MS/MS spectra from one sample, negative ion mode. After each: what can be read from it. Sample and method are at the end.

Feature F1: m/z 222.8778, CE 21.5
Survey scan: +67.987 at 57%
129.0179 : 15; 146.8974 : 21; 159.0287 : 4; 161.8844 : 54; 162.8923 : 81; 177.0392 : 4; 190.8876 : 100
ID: Reads as inorganic or metal-containing ion. It comes off at 28.0 min.

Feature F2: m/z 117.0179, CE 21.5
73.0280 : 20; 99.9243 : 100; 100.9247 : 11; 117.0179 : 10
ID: Reads as inorganic or metal-containing ion. The spectrum may be mixed. It comes off at 28.0 min.

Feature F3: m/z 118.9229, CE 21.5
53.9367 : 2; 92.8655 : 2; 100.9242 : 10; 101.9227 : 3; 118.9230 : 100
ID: Reads as inorganic or metal-containing ion. The spectrum may be mixed. It comes off at 28.0 min.

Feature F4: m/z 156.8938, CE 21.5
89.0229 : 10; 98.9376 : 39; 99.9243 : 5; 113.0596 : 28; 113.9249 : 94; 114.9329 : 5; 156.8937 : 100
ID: Reads as inorganic or metal-containing ion. The spectrum may be mixed. It comes off at 28.0 min.

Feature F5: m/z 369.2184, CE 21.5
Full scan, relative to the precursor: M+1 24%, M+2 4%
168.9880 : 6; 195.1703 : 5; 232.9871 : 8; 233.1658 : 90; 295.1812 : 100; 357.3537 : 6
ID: Tentative composition C22H29N2O3-. A better scan would help confirm this. It comes off at 28.0 min.
Peak formulas, by exact mass: 295.1812 C19H23N2O-; 233.1658 C14H21N2O-

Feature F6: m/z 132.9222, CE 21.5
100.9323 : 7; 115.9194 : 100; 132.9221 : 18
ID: Reads as inorganic or metal-containing ion. A better scan would help confirm this. It comes off at 28.0 min.

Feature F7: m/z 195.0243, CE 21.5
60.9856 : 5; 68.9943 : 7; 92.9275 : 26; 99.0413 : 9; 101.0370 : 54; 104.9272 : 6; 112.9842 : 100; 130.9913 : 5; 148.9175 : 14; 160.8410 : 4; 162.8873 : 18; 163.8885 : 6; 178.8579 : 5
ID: Reads as inorganic or metal-containing ion. The spectrum may be mixed. It comes off at 28.1 min.

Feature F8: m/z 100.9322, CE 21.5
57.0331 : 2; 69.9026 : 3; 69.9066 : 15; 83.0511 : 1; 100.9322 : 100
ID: Reads as inorganic or metal-containing ion. A better scan would help confirm this. It comes off at 28.1 min.

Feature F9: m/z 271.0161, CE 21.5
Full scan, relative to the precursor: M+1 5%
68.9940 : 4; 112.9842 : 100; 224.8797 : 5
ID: Reads as inorganic or metal-containing ion. It comes off at 28.1 min.

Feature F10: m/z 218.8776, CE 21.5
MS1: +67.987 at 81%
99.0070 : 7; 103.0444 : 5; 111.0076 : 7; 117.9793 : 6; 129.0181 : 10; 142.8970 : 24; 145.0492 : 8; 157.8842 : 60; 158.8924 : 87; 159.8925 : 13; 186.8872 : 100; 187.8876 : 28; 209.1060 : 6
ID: Reads as inorganic or metal-containing ion. It comes off at 28.1 min.

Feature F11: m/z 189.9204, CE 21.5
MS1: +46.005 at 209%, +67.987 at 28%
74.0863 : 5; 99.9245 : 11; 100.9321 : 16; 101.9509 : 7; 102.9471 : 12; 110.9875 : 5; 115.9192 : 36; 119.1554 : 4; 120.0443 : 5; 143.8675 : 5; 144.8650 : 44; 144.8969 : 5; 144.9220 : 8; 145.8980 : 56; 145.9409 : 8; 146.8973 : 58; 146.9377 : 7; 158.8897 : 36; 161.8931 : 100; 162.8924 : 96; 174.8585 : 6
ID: Reads as inorganic or metal-containing ion. It comes off at 28.1 min.

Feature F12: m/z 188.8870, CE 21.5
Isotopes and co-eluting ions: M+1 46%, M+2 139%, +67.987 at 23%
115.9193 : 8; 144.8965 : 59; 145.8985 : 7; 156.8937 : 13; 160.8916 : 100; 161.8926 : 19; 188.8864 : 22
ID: Reads as inorganic or metal-containing ion. It comes off at 28.1 min.

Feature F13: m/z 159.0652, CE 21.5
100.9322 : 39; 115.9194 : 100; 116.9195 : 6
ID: Reads as inorganic or metal-containing ion. The spectrum may be mixed. It comes off at 28.1 min.

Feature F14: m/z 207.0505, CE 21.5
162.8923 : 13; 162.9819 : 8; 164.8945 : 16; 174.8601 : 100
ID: Reads as inorganic or metal-containing ion. The spectrum may be mixed. It comes off at 28.1 min.

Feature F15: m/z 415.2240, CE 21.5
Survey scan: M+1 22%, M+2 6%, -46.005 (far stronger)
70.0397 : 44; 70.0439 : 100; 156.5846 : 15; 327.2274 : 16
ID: Tentative composition C23H31N2O5-. Another ion of the same compound would help confirm this. Some main peaks are unassigned, so the spectrum may be mixed. It comes off at 28.1 min.

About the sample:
Species: Solanum lycopersicum
Instrument: Thermo Q Exactive Plus Orbitrap
Run details: treatment: hypoxia (48 h waterlogging); extract: isopropanol/chloroform/methanol lipid extraction; material: roots; method: C30 reversed phase, negative mode; strain: Moneymaker; chromatography: Reversed phase; Thermo Accucore C30 (150 x 2.1mm,2.6um)
Title: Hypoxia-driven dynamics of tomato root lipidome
